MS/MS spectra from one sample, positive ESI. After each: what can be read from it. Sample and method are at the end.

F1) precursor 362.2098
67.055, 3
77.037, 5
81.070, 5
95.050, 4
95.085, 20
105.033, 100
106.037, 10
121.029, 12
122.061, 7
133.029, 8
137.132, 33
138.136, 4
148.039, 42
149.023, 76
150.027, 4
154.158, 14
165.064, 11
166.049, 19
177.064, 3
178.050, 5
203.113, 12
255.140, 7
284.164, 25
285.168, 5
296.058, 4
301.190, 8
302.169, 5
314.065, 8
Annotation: Fragments with one fitting formula: 154.158 C10H20N+, 81.070 C6H9+. Eluted at 6.0 min.

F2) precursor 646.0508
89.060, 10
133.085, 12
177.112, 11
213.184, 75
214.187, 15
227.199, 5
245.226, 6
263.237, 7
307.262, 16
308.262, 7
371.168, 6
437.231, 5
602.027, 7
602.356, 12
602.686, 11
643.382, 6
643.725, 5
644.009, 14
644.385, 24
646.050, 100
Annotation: Fragments with one fitting formula: 133.085 C6H13O3+, 89.060 C4H9O2+. Eluted at 6.6 min.

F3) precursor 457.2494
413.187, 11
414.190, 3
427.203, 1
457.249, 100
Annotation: The ion is C29H33N2O3+. Eluted at 6.1 min.

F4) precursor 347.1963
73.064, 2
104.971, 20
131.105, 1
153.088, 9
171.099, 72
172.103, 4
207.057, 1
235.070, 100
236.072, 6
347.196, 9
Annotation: Tentative composition C15H33NaO5P+. Confidence 0.82. Eluted at 6.3 min.
Peaks:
104.971 = H3NaO3P+
153.088 = C7H14NaO2+
235.070 = C7H17NaO5P+
347.196 = precursor

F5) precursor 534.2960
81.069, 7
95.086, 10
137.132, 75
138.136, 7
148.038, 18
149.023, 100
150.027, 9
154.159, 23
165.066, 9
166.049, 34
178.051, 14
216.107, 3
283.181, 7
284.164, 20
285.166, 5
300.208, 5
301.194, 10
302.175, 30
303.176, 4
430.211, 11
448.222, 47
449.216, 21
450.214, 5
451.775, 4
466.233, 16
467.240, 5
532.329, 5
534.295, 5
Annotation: Tentative formulas, best first: C31H40N3O5+, score 0.18. Neutral losses: C5H8 to 466.233. Fragments with one fitting formula: 154.159 C10H20N+, 137.132 C10H17+, 95.086 C7H11+. Eluted at 6.2 min.

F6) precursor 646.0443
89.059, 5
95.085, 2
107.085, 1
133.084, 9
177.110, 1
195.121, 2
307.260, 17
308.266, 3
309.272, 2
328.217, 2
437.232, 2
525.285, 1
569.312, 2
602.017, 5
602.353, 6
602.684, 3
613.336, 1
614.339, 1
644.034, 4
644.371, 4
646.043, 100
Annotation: Fragments with one fitting formula: 107.085 C8H11+, 95.085 C7H11+. Eluted at 6.6 min.

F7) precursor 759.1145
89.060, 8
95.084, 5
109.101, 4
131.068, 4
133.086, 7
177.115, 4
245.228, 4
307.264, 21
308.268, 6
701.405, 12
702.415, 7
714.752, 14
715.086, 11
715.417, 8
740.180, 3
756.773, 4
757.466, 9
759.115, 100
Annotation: Fragments with one fitting formula: 133.086 C6H13O3+, 109.101 C8H13+, 89.060 C4H9O2+. Eluted at 6.4 min.

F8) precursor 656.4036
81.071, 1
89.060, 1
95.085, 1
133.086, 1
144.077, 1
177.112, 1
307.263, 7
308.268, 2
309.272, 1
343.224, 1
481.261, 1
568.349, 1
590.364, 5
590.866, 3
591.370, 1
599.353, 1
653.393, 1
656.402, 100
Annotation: Fragments with one fitting formula: 133.086 C6H13O3+, 95.085 C7H11+. Eluted at 6.7 min.

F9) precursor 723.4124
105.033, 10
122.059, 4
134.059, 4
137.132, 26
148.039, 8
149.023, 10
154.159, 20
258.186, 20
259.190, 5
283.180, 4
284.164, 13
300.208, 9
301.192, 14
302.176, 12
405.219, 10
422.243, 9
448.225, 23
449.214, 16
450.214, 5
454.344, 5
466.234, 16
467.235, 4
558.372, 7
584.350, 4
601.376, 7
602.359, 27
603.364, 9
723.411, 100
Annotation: Likely formula C43H54N4O6 ([M+H]+, ion C43H55N4O6+). Confidence 0.80. Eluted at 6.0 min.
Peaks:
105.033 = C7H5O+
122.059 = C7H8NO+
134.059 = C8H8NO+
137.132 = C10H17+
148.039 = C8H6NO2+
149.023 = C8H5O3+
154.159 = C10H20N+
258.186 = C17H24NO+
283.180 = C18H23N2O+
284.164 = C18H22NO2+
302.176 = C18H24NO3+
405.219 = C28H27N3+•
422.243 = C25H32N3O3+
450.214 = C26H30N2O5+•
454.344 = C30H46O3+•
466.234 = C26H32N3O5+
558.372 = C40H48NO+
723.411 = precursor

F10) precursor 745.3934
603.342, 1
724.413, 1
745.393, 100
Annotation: Tentative composition C43H54N4NaO6+. Another ion of the same compound would help confirm this. Eluted at 6.0 min.

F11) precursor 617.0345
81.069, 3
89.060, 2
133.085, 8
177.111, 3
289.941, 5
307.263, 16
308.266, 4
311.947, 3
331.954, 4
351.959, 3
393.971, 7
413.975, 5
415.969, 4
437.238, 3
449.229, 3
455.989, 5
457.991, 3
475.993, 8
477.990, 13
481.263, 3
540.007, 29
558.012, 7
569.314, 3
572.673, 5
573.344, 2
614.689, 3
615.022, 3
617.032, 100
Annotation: Fragments with one fitting formula: 133.085 C6H13O3+, 89.060 C4H9O2+. Eluted at 6.6 min.

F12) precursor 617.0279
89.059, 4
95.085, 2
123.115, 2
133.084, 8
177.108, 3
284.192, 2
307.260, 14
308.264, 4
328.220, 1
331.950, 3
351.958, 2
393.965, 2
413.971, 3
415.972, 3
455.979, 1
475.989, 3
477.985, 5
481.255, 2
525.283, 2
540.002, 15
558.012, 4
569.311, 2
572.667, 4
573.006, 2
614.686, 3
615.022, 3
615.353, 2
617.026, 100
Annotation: Fragments with one fitting formula: 95.085 C7H11+, 89.059 C4H9O2+. Eluted at 6.6 min.

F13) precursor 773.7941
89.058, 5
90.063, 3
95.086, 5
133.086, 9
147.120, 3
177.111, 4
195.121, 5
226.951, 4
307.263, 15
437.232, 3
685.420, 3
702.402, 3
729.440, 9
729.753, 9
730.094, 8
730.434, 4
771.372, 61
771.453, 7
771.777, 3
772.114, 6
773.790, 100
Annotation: Fragments with one fitting formula: 133.086 C6H13O3+, 95.086 C7H11+. Eluted at 6.4 min.

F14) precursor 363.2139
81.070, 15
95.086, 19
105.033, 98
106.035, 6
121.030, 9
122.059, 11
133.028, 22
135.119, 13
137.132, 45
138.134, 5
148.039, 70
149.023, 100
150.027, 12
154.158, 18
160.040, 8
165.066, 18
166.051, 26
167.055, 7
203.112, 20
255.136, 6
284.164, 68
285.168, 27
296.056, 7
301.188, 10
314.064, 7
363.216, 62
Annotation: Fragments with one fitting formula: 137.132 C10H17+, 122.059 C7H8NO+, 95.086 C7H11+, 81.070 C6H9+. Eluted at 6.0 min.

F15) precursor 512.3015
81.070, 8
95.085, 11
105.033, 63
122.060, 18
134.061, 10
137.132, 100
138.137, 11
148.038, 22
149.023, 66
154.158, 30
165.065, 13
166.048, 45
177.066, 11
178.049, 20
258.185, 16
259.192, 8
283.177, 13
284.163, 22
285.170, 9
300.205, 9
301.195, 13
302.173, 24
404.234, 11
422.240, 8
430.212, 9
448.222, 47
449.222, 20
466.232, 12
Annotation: Fragments with one fitting formula: 154.158 C10H20N+, 137.132 C10H17+, 122.060 C7H8NO+, 95.085 C7H11+. Eluted at 6.6 min.

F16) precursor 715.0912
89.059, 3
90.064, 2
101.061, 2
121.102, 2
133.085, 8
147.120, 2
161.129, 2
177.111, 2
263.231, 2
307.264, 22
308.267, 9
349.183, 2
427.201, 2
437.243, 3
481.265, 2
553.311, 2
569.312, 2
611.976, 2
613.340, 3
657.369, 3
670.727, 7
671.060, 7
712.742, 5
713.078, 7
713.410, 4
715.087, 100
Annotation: Fragments with one fitting formula: 161.129 C7H17N2O2+, 133.085 C6H13O3+, 121.102 C9H13+, 89.059 C4H9O2+. Eluted at 6.4 min.

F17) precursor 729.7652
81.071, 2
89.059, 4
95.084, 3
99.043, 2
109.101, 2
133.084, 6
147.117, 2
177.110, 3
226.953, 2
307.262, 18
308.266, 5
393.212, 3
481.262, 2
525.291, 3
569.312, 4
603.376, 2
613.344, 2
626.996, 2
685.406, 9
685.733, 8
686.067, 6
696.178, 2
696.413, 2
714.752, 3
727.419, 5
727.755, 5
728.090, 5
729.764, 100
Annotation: Fragments with one fitting formula: 147.117 C11H15+, 109.101 C8H13+. Eluted at 6.4 min.

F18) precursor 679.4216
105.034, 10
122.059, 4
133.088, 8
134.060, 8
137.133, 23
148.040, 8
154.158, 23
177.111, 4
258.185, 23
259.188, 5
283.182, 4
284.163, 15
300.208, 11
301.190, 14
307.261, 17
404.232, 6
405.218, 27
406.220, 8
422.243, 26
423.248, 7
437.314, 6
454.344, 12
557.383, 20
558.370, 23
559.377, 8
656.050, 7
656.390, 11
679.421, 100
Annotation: Likely formula C42H54N4O4 ([M+H]+, ion C42H55N4O4+). Confidence 0.77. Eluted at 6.4 min.
Peaks:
105.034 = C7H5O+
122.059 = C7H8NO+
134.060 = C8H8NO+
137.133 = C10H17+
148.040 = C8H6NO2+
154.158 = C10H20N+
258.185 = C17H24NO+
284.163 = C18H22NO2+
300.208 = C20H28O2+•
301.190 = C18H25N2O2+
307.261 = C18H33N3O+•
404.232 = C25H30N3O2+
405.218 = C25H29N2O3+
422.243 = C25H32N3O3+
557.383 = C35H49N4O2+

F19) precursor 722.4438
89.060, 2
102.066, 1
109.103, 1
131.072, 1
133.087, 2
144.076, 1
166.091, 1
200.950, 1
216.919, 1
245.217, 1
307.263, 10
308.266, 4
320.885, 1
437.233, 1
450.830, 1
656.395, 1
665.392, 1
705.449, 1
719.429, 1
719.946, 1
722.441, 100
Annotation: Fragments with one fitting formula: 144.076 C5H10N3O2+, 89.060 C4H9O2+. Eluted at 6.7 min.

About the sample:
Source given for the study: Marine Sediment
Instrument: impact
Extract: 50% methanol
Material: marine reef sediment
Method: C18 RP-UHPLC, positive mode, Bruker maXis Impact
Title: SEED Sediment Samples Dec 2018
